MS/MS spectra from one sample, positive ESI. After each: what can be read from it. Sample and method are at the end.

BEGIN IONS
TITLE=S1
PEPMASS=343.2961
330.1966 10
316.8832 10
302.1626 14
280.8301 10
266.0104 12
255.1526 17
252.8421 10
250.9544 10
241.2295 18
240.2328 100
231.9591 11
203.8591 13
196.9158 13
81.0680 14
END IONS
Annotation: Tentative composition C19H39N2O3+. tR 274 s.

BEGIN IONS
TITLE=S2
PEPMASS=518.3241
518.3177 5 C24H50NNaO7P+ precursor
502.3433 4
461.2552 17
460.2497 31
459.6756 5
459.2476 100 C21H41NaO7P+ (C3H9N lost)
431.2489 6
313.2789 24
258.9930 4
184.0749 13 C12H10NO+
146.9827 15
104.1063 50 C5H14NO+
98.9863 7
86.1003 4
END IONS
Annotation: Probably LPC 16:0, C24H50NO7P, as [M+Na]+. A better scan would help confirm this. tR 372 s.

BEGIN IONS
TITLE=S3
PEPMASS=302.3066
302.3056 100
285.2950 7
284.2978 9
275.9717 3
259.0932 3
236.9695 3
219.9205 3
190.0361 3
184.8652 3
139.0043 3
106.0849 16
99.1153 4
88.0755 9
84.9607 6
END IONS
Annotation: Composition C18H40NO2+; not identified further. A better scan would help confirm this. tR 306 s.

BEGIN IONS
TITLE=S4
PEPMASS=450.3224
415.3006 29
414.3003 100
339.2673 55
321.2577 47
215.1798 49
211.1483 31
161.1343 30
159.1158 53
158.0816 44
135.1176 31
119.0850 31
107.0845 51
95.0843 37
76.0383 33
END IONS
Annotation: [M+H]+ of C26H43NO5; probably glycodeoxycholic acid, CC(CCC(=O)NCC(=O)O)C1CCC2C3CCC4CC(O)CCC4(C)C3CC(O)C12C or a near isomer. tR 307 s.

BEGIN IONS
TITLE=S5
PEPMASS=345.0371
300.0294 27
299.0301 100 C15H11N2OS2+ (CH2O2 lost)
259.0113 12 C13H9NOS2+•
258.0039 68 C13H8NOS2+ (C3H5NO2 lost)
257.0606 12
255.0646 9
248.0481 9
241.0426 57 C13H9N2OS+
221.8026 8
192.9506 10
191.9081 10
125.0967 8
112.0261 10
84.9576 9
END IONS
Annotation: C16H13N2O3S2+; most likely C16H12N2O3S2 as [M+H]+. No structure assigned. A better scan would help confirm this. tR 289 s.

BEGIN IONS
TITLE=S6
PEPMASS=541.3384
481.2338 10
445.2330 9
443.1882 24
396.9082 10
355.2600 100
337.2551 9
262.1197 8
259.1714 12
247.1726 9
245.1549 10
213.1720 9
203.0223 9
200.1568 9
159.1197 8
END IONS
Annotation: Tentative composition C29H49O9+. A better scan would help confirm this. Much of the strong signal is not assigned to this ion. tR 266 s.

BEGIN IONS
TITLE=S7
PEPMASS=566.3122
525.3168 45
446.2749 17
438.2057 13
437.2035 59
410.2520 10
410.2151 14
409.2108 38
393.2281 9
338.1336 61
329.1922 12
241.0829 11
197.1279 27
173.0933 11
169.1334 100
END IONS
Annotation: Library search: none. No formula scored well. Fragments with one fitting formula: 169.1334 C9H17N2O+. tR 157 s.

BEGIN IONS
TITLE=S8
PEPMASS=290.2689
290.2694 46 C16H36NO3+ precursor
243.2497 12
242.2483 100 C15H32NO+ (CH4O2 lost)
237.0951 6
232.1245 7
229.0784 9
224.8966 7
190.9982 6
178.9804 8
174.9868 6
122.0850 7
118.0881 10
116.0381 6
115.9558 9
END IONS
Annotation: Tentative composition C16H36NO3+. tR 268 s.

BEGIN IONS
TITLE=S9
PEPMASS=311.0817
311.0821 22 C12H15N4O4S+ precursor
295.1062 6
245.1024 9 C12H13N4O2+ (H2O2S lost)
236.0349 5
218.0221 6 C6H8N3O4S+ (C6H7N lost)
173.0596 13
156.0764 100 C6H10N3O2+
156.0111 39 C6H6NO2S+
155.0681 6
154.0618 6
133.0173 5
108.0440 48 C6H6NO+
96.0463 5
92.0491 13 C6H6N+
END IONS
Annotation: Likely Sulfadimethoxine, COc1cc(NS(=O)(=O)c2ccc(N)cc2)nc(OC)n1 (C12H14N4O4S, [M+H]+). tR 202 s.
Candidates for C12H14N4O4S [M+H]+, with the chance of each: Sulfadimethoxine, COc1cc(NS(=O)(=O)c2ccc(N)cc2)nc(OC)n1 (0.76) | sulphamoprine, COc1cc(OC)nc(NS(=O)(=O)c2ccc(N)cc2)n1 (0.09) | Sulfadoxine, COc1ncnc(NS(=O)(=O)c2ccc(N)cc2)c1OC (0.05) | not listed (0.10)

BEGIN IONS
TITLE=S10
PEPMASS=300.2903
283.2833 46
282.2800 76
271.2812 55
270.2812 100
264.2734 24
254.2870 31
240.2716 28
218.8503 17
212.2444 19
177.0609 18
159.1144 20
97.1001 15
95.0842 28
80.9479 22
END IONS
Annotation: Composition C18H38NO2+; not identified further. tR 338 s.

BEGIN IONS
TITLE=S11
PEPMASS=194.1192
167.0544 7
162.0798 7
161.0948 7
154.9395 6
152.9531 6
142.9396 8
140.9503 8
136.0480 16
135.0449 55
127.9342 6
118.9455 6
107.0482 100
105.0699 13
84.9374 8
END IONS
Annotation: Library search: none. No formula scored well. Neutral losses: C3H9N to 135.0449. Fragments with one fitting formula: 105.0699 C8H9+. tR 353 s.

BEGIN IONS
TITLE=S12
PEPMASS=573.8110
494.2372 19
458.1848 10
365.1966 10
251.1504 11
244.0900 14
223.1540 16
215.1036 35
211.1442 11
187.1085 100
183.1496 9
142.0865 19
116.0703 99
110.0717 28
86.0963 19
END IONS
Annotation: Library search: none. No formula scored well. Fragments with one fitting formula: 142.0865 C7H12NO2+, 116.0703 C5H10NO2+, 86.0963 C5H12N+. tR 175 s.

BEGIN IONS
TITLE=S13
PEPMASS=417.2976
415.2847 73
357.2760 26 C19H37N2O4+ (C2H4O2 lost)
266.2467 31 C17H32NO+
238.2193 17
237.2225 72
215.1794 17 C16H23+
149.1371 16
145.0611 100 C5H9N2O3+
135.1129 18 C5H15N2O2+
122.1082 17
119.0859 21 C9H11+
116.0351 21
106.0490 91 C3H8NO3+
97.1008 31 C7H13+
END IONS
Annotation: C21H41N2O6+; most likely C21H40N2O6 as [M+H]+. No structure assigned. A better scan would help confirm this. tR 363 s.

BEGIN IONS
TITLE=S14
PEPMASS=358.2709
245.1837 5
200.1855 4
199.1827 17
120.0818 6
116.0698 4
87.0992 12
86.0960 100 C5H12N+
END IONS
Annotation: C18H36N3O4+; most likely C18H35N3O4 as [M+H]+. No structure assigned. tR 160 s.
Candidates for C18H35N3O4 [M+H]+, with the chance of each: Leu-leu-leu, CC(C)CC(N)C(=O)NC(CC(C)C)C(=O)NC(CC(C)C)C(=O)O (0.30) | Ile-Ile-Ile, CCC(C)C(N)C(=O)NC(C(=O)NC(C(=O)O)C(C)CC)C(C)CC (0.20) | Leu-Ile-Ile, CCC(C)C(NC(=O)C(NC(=O)C(N)CC(C)C)C(C)CC)C(=O)O (0.05) | Ile-Ile-Leu, CCC(C)C(N)C(=O)NC(C(=O)NC(CC(C)C)C(=O)O)C(C)CC (0.03) | Leu-Leu-Ile, CCC(C)C(NC(=O)C(CC(C)C)NC(=O)C(N)CC(C)C)C(=O)O (0.03) | not listed (0.39)

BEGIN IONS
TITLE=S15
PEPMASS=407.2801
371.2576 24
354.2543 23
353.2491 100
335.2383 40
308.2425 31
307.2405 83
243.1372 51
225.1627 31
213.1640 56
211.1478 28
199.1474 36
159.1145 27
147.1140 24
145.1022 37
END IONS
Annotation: Composition C24H39O5+; not identified further. A better scan would help confirm this. tR 268 s.

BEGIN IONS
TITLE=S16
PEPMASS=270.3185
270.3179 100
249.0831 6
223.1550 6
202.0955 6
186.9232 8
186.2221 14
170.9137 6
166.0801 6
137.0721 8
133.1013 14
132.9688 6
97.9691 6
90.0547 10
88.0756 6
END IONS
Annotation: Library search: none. No formula scored well. tR 370 s.

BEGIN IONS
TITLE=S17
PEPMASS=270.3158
270.3156 100 C18H40N+ precursor
187.2292 6
186.2221 65 C12H28N+ (C6H12 lost)
184.2066 2
162.9371 2
135.1139 2
102.1305 3
100.1126 3 C6H14N+
98.9875 3
END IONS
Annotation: Composition C18H40N+; not identified further. Class: Organonitrogen compounds. A better scan would help confirm this. tR 313 s.

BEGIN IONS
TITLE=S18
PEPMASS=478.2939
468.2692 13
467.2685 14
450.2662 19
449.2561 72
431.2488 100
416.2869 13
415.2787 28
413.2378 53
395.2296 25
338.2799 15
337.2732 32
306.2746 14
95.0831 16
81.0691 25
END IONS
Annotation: Tentative composition C23H45NO7P+. tR 360 s.

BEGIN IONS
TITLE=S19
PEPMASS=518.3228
490.2041 12
459.2567 13
362.2050 9
318.9210 11
313.2706 22
239.2353 11 C16H31O+
184.0731 100 C5H15NO4P+
179.0459 10 C6H12O4P+
148.1198 9
146.9825 22
125.0005 19 C2H6O4P+
104.1056 32
99.1147 11
86.0941 16
END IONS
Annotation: A weak lead: LPC 18:3, C26H48NO7P, [M+H]+. tR 367 s.

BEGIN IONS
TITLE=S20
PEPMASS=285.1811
265.9094 6
231.0648 8
198.1310 12
197.1277 23 C10H17N2O2+ (C4H8O2 lost)
187.0237 6
165.0962 9
148.9961 6
132.1021 49 C6H14NO2+
131.0689 8
109.0643 11 C7H9O+
87.1007 11
86.0954 100 C5H12N+
85.0466 15
84.0428 38
END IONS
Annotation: Tentative composition C14H25N2O4+. tR 211 s.

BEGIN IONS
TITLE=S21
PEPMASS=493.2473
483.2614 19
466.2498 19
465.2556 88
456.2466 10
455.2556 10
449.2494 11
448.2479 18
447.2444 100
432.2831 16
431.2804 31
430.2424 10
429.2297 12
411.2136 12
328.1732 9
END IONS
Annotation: Tentative composition C27H33N4O5+. A better scan would help confirm this. tR 297 s.

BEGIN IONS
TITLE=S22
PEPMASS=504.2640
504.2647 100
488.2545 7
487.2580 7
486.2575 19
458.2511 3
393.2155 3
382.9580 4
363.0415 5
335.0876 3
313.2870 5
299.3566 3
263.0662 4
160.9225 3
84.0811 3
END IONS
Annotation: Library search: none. No formula scored well. Fragments with one fitting formula: 84.0811 C5H10N+. tR 255 s.

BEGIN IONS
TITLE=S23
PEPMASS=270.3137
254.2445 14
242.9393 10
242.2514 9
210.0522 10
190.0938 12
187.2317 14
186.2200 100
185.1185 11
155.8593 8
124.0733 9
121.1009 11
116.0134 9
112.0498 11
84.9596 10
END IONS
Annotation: Composition C18H40N+; not identified further. A better scan would help confirm this. tR 310 s.

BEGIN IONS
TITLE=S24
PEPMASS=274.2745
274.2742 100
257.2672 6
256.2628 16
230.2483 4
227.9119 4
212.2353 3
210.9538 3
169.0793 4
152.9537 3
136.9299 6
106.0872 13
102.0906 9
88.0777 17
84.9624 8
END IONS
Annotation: Tentative composition C16H36NO2+. tR 262 s.

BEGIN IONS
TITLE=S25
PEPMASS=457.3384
362.0421 5
355.0809 6
311.1252 5
294.0709 5
232.9299 5
231.1668 12
227.1725 15
199.1794 49 C11H23N2O+
185.1696 21
141.0727 5
132.1013 9 C6H14NO2+
132.0647 7 C5H10NO3+
87.0990 11
86.0964 100 C5H12N+
END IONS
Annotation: C23H45N4O5+; most likely C23H44N4O5 as [M+H]+. No structure assigned. tR 174 s.
Candidates for C23H44N4O5 [M+H]+, with the chance of each: CC(C)CC(N)C(=O)NC(CC(C)C)C(=O)NC(CC(C)C)C(=O)NC(C(=O)O)C(C)C (0.14) | CCC(C)C(NC(=O)C(N)CC(C)C)C(=O)NC(C(=O)NC(CC(C)C)C(=O)O)C(C)C (in silico) (0.03) | not listed (0.83)

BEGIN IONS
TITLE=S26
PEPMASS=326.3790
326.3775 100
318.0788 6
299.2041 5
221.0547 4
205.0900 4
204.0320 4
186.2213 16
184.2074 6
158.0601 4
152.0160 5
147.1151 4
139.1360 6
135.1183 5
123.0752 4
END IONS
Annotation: Tentatively Didecyl-dimethylammonium, CCCCCCCCCC[N+](C)(C)CCCCCCCCCC or a related isomer (C22H48N, [M]+). tR 380 s.

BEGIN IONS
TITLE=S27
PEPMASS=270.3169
270.3164 100 C18H40N+ precursor
243.0890 4
228.0609 4
222.1412 4
187.2041 5
186.2209 61 C12H28N+ (C6H12 lost)
184.1999 5
179.0640 6
174.9008 4
171.1153 4
170.0814 4
142.8911 4
131.0007 4
102.1289 16
END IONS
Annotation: Composition C18H40N+; not identified further. A better scan would help confirm this. tR 312 s.

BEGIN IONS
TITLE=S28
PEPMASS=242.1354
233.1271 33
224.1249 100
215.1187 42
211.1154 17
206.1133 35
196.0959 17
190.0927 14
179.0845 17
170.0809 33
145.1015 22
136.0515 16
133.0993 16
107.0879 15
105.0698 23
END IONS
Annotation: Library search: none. No formula scored well. Neutral losses: H2O to 224.1249, 2 H2O to 206.1133. tR 295 s.

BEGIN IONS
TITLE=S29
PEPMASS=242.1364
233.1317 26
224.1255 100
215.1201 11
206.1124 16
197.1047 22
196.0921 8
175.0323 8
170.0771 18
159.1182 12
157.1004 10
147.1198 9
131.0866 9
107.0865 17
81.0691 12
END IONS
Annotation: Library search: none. No formula scored well. Neutral losses: H2O to 224.1255. Fragments with one fitting formula: 81.0691 C6H9+. tR 295 s.

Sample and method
Organism: Treponema denticola
MS platform: maXis
Material: bacterial culture
Medium: fecal culture medium with bile salts
Time: 72 h anaerobic incubation
Strain: Treponema denticola AL_2
Method: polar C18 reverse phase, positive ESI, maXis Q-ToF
Extract: methanol
Title: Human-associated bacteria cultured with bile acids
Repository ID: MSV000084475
